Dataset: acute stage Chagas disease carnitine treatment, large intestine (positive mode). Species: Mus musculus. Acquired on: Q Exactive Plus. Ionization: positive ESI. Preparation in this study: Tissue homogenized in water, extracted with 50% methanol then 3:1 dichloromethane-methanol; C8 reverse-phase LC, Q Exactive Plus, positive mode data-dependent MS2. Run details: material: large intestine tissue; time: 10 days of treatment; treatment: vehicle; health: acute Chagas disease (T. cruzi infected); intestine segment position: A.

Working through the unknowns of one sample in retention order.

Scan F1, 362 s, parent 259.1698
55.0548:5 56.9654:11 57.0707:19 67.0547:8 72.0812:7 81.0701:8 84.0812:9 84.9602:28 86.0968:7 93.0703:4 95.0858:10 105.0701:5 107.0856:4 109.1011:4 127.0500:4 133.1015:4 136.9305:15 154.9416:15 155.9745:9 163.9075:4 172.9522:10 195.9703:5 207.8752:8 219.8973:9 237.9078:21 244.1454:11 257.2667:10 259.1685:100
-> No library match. No confident formula. Low-mass fragments fit 133.1015 C10H13+, 109.1011 C8H13+, 107.0856 C8H11+, 105.0701 C8H9+, 95.0858 C7H11+, 93.0703 C7H9+, 86.0968 C5H12N+, 84.0812 C5H10N+, 81.0701 C6H9+, 72.0812 C4H10N+, 67.0547 C5H7+, 57.0707 C4H9+, 55.0548 C4H7+.

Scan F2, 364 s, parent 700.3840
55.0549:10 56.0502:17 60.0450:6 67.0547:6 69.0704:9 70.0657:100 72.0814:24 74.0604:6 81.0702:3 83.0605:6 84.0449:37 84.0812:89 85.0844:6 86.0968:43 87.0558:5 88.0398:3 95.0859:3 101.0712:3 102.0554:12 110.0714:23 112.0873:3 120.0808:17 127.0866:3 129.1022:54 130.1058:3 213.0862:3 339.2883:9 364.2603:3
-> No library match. No confident formula. Low-mass fragments fit 120.0808 C8H10N+, 110.0714 C5H8N3+, 102.0554 C4H8NO2+, 87.0558 C3H7N2O+, 86.0968 C5H12N+, 84.0812 C5H10N+, 84.0449 C4H6NO+, 83.0605 C4H7N2+, 74.0604 C3H8NO+, 72.0814 C4H10N+, 70.0657 C4H8N+, 69.0704 C5H9+, 67.0547 C5H7+, 60.0450 C2H6NO+, 56.0502 C3H6N+, 55.0549 C4H7+.

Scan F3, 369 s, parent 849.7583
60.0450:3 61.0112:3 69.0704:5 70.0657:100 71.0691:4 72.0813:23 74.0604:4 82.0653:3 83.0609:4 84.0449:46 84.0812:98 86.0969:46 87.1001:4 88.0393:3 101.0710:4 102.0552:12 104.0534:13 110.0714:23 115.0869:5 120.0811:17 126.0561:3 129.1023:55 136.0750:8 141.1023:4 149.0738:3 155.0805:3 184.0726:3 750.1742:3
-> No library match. No confident formula. Low-mass fragments fit 120.0811 C8H10N+, 110.0714 C5H8N3+, 102.0552 C4H8NO2+, 86.0969 C5H12N+, 84.0812 C5H10N+, 84.0449 C4H6NO+, 72.0813 C4H10N+, 70.0657 C4H8N+, 69.0704 C5H9+.

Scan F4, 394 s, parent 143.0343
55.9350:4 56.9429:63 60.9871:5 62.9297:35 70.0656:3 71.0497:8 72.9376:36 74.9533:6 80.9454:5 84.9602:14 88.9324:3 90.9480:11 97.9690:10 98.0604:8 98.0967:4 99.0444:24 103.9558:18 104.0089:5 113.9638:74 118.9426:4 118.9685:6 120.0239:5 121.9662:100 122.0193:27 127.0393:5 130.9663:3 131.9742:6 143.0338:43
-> Tentative composition C6H7O4+. The call may need more than this one scan. Much of the strong signal is not assigned to this ion.

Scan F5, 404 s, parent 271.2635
55.0550:17[C4H7+] 57.0706:37[C4H9+] 59.0497:4[C3H7O+] 67.0547:7[C5H7+] 69.0705:17[C5H9+] 71.0497:5[C4H7O+] 71.0861:17[C5H11+] 73.0652:5[C4H9O+] 81.0703:10[C6H9+] 83.0860:11[C6H11+] 84.9601:35 85.1016:7[C6H13+] 95.0858:10[C7H11+] 97.0651:4[C6H9O+] 97.1016:5[C7H13+] 103.0756:17[C5H11O2+] 107.0858:4[C8H11+] 109.1015:6[C8H13+] 117.0910:8[C6H13O2+] 174.9001:19 190.8928:7 192.9108:13 216.8910:5 220.9057:5 230.8897:5 246.8810:11 248.9003:19 271.2628:100[precursor]
-> Ion C17H35O2+, likely [M+H]+ of C17H34O2; structure open. Likely class: Fatty Acyls. Estimated probability 0.81.
Candidates for C17H34O2 [M+H]+, with the chance of each: FA 17:0, CCCCCCCCCCCCCCCCC(=O)O 0.06 | Methyl hexadecanoate, CCCCCCCCCCCCCCCC(=O)OC 0.05 | other 0.89

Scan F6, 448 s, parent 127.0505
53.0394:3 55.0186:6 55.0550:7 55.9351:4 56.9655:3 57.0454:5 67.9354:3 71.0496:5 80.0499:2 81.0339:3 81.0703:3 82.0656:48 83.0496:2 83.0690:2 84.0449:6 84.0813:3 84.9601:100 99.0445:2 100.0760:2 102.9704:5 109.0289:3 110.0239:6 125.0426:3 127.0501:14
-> Ion C5H7N2O2+, likely [M+H]+ of C5H6N2O2; structure open. Much of the strong signal is not assigned to this ion.
